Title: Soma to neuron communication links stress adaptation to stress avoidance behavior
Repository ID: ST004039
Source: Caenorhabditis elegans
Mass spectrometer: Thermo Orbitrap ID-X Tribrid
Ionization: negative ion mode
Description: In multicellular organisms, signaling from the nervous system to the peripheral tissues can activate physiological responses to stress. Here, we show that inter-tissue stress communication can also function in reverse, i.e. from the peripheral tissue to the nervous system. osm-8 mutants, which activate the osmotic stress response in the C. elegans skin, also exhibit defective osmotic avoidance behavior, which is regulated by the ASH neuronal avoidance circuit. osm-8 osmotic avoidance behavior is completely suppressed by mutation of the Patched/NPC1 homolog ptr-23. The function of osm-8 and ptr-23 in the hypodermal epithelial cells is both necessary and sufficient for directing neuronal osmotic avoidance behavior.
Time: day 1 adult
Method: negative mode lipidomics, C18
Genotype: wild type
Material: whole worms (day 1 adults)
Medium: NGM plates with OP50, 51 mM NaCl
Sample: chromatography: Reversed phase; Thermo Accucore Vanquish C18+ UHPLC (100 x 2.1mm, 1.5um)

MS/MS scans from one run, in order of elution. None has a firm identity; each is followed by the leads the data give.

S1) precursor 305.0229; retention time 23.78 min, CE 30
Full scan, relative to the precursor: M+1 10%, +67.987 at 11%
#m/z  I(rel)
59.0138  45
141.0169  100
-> Probably not a sample metabolite as such: salt cluster ion, C8H12O8Na3-.

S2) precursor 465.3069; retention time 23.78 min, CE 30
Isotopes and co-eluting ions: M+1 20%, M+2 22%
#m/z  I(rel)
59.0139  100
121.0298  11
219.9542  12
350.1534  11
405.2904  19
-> Tentative formulas, best first: C23H45O9-, score 0.52. Under C23H45O9-: peaks explained: 121.0298 C7H5O2-, 59.0139 C2H3O2-. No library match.

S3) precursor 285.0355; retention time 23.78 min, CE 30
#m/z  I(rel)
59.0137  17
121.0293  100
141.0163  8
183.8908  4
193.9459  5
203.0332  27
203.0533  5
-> Tentative formulas, best first: C12H14O4PS-, score 0.13. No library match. The spectrum may be mixed.

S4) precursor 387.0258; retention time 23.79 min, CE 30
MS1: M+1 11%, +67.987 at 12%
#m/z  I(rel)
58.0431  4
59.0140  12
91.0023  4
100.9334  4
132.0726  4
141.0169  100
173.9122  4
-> Probably not a sample metabolite as such: salt cluster ion, C10H15O10Na4-.

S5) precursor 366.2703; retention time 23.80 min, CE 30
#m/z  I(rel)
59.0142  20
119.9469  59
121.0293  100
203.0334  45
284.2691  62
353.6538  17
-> No formula scored well. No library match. The spectrum may be mixed.

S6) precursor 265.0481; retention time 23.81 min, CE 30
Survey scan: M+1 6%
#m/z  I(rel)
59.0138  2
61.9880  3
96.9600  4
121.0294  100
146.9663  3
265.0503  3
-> Tentative formulas, best first: C9H14O7P-, score 0.88. Top candidate: [M-H]- of C9H15O7P. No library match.

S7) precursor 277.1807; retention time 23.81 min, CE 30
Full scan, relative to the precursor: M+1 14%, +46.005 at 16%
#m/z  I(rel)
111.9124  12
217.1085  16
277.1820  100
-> Best ion formula, uncertain: C17H25O3-. A better scan would help confirm this.

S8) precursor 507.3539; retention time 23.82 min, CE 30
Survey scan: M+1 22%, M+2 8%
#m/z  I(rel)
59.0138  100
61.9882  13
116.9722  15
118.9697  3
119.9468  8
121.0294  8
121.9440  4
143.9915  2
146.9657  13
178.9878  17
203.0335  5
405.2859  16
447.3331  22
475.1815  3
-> Losses from the precursor: C2H4O2 to 447.3331. No formula scored well. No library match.

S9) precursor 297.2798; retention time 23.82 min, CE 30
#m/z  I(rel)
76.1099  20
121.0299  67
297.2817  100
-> Best ion formula, uncertain: C19H37O2-. A better scan would help confirm this. The spectrum may be mixed.

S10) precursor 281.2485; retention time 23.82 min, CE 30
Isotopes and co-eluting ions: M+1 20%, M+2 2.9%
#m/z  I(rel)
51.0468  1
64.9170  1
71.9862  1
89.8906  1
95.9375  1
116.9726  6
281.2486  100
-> Best ion formula, uncertain: C18H33O2-.

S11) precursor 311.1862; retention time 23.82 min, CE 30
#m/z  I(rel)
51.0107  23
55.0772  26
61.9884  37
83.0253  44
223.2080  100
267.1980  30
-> Ion formula C17H27O5-; adduct and structure open. A better scan would help confirm this. The spectrum may be mixed.

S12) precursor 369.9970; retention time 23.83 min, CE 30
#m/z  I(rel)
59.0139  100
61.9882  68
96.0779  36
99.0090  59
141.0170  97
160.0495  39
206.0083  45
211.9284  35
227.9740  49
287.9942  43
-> Probably not a sample metabolite as such: magnesium adduct ion, MgC16H9NO6Cl-. The spectrum may be mixed.

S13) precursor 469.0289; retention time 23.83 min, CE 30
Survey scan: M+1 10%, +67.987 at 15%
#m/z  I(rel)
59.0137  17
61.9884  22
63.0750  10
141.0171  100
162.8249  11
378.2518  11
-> Probably not a sample metabolite as such: salt cluster ion, C12H18O12Na5-.

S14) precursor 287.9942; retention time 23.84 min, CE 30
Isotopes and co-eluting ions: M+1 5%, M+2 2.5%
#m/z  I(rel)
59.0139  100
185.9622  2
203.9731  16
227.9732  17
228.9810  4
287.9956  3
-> Losses from the precursor: C2H4O2 to 227.9732. Tentative formulas, best first: C8H8N3O5P2-, score 0.68. Top candidate: [M-H]- of C8H9N3O5P2. Under C8H8N3O5P2-: fragments: 227.9732 C6H4N3O3P2-, 203.9731 C4H4N3O3P2-, 59.0139 C2H3O2-. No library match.

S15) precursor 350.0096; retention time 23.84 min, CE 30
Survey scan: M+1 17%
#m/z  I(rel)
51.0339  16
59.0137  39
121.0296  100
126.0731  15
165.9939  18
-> Tentative formulas, best first: C13H10N3O5P2-, score 0.23. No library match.

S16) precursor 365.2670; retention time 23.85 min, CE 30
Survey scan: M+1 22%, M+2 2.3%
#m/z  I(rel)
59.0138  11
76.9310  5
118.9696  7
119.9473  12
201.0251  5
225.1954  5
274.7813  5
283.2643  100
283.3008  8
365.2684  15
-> Best ion formula, uncertain: C20H38NaO4-. This ion alone may not settle the call.
Peak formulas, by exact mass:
- 365.2684: C20H38NaO4- precursor
- 283.2643: C18H35O2- (loss of C2H3NaO2)
- 59.0138: C2H3O2-

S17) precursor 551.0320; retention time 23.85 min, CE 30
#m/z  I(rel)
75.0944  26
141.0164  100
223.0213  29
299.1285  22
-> Probably not a sample metabolite as such: salt cluster ion, C14H21O14Na6-. A better scan would help confirm this.

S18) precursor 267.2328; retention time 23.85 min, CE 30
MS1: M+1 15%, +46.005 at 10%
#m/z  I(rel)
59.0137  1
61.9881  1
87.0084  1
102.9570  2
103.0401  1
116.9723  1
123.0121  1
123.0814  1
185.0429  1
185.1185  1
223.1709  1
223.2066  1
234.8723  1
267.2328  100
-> Best ion formula, uncertain: C17H31O2-.

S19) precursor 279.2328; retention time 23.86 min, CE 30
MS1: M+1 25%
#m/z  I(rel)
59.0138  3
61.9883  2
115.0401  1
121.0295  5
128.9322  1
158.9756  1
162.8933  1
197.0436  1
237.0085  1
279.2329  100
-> Ion formula C18H31O2-; adduct and structure open.

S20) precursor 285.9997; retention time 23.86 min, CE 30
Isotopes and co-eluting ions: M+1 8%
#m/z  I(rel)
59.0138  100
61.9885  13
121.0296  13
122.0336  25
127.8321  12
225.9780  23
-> Losses from the precursor: C2H4O2 to 225.9780. Tentative formulas, best first: C11H6F2NO4S-, score 0.16. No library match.

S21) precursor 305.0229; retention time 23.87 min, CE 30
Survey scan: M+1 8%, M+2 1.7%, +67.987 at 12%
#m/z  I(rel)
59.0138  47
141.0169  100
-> Probably not a sample metabolite as such: salt cluster ion, C8H12O8Na3-.

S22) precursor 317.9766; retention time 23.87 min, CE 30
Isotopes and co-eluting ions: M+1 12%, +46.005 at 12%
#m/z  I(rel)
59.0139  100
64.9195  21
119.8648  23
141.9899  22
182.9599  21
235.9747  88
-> Reads as inorganic or metal-containing ion.

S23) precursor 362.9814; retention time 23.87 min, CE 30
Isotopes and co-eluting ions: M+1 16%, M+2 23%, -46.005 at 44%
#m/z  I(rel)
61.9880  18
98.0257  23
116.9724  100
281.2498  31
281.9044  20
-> Reads as inorganic or metal-containing ion.

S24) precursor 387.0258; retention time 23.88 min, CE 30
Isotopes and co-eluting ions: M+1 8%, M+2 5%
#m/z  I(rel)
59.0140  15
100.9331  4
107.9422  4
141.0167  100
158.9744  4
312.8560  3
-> Probably not a sample metabolite as such: salt cluster ion, C10H15O10Na4-.

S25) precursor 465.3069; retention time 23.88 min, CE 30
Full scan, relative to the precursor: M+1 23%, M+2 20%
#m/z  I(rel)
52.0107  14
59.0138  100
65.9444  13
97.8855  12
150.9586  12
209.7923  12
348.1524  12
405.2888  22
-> Tentative formulas, best first: C23H45O9-, score 0.18. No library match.

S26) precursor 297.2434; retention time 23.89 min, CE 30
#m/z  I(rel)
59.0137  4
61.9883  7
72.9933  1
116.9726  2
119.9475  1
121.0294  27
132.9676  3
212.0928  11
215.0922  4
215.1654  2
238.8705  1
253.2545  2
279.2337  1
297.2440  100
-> Ion formula C18H33O3-; adduct and structure open. The spectrum may be mixed.

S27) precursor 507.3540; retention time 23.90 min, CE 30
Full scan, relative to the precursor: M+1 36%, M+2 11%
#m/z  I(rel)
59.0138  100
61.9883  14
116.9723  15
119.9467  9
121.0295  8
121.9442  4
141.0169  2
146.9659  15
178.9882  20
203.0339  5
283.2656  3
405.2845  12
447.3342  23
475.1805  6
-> Losses from the precursor: C2H4O2 to 447.3342. No formula scored well. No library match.

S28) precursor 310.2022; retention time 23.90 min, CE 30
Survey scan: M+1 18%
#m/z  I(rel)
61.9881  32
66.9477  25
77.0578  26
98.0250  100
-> Best ion formula, uncertain: C17H28NO4-.
Peak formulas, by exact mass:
- 98.0250: C4H4NO2-

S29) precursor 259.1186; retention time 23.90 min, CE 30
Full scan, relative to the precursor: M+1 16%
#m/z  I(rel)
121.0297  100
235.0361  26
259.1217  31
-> Ion formula C12H19O6-; adduct and structure open. A better scan would help confirm this.
Peak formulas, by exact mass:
- 259.1217: C12H19O6- precursor
- 121.0297: C7H5O2- (loss of C5H14O4)
